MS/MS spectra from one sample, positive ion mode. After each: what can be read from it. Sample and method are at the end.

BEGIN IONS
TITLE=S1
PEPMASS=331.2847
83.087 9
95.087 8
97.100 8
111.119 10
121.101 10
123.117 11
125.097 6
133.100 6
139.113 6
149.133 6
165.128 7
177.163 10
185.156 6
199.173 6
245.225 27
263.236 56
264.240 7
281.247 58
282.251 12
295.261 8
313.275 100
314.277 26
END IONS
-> Best ion formula, uncertain: C19H39O4+. Eluted at 6.8 min.

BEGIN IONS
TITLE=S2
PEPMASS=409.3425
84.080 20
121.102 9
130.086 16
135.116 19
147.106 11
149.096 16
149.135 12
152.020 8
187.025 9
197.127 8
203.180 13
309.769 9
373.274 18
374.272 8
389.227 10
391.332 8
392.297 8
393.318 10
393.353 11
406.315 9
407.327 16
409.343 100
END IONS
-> Best ion formula, uncertain: C24H45N2O3+. Eluted at 6.8 min.

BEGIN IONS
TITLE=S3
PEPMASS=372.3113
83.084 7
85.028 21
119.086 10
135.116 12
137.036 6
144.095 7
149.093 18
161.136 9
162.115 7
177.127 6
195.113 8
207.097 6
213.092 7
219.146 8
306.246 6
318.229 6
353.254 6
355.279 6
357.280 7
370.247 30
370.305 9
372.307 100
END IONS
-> Small ions: 135.116 C10H15+, 85.028 C4H5O2+. Eluted at 6.8 min.

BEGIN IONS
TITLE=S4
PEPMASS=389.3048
79.055 5
81.070 5 C6H9+
115.076 5 C6H11O2+
121.102 4 C9H13+
133.099 7
135.116 5
147.117 5 C11H15+
149.131 5
161.131 15
175.149 7 C13H19+
183.134 4
187.149 6 C14H19+
203.142 6 C14H19O+ (C11H22O2 lost)
203.179 6 C15H23+ (C10H18O3 lost)
207.137 4 C13H19O2+ (C12H22O lost)
215.180 6 C16H23+ (C9H18O3 lost)
235.171 8
243.205 5
339.272 14
371.294 100 C25H39O2+ (H2O lost)
372.295 25
387.252 5
END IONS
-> Composition C25H41O3+; not identified further. Likely class: Steroids and steroid derivatives. This scan alone may not settle the call. Eluted at 6.8 min.
Ranked candidates for C25H42O4 [M+H-H2O]+: Methyl Deoxycholate, COC(=O)CCC(C)C1CCC2C3CCC4CC(O)CCC4(C)C3CC(O)C12C 20% | COC1CCC2(C)C(CCC3C2CC(O)C2(C)C(C(C)CCC(=O)O)CCC32)C1 3% | not listed 77%

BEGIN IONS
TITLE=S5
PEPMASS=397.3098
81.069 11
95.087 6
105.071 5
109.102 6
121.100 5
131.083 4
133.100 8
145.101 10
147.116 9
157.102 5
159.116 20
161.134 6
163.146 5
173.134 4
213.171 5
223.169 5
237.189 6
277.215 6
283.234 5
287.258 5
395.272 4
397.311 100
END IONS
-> Best ion formula, uncertain: C27H41O2+. Eluted at 6.9 min.

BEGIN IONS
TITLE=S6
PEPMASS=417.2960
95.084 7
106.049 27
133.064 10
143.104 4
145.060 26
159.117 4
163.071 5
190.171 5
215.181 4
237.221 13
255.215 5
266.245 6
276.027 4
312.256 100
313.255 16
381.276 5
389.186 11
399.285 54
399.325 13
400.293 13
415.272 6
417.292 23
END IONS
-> Composition C21H41N2O6+; not identified further. This scan alone may not settle the call. Eluted at 6.9 min.

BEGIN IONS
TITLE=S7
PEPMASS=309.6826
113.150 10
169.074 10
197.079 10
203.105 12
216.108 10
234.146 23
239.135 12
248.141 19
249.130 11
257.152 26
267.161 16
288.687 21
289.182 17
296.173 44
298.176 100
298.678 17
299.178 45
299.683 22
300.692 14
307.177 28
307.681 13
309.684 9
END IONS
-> No annotation. Eluted at 7.0 min.

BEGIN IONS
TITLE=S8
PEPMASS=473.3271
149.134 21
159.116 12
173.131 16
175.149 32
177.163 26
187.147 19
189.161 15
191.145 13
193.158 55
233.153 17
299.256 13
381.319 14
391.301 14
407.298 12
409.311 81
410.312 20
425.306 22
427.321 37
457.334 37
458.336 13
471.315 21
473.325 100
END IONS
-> Best ion formula, uncertain: C29H45O5+. This scan alone may not settle the call. Eluted at 7.0 min.

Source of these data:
Organism: Mus musculus
Instrument: maXis
Treatment: saline control
Material: cecum
Title: CalTech murine model autism study
Keywords: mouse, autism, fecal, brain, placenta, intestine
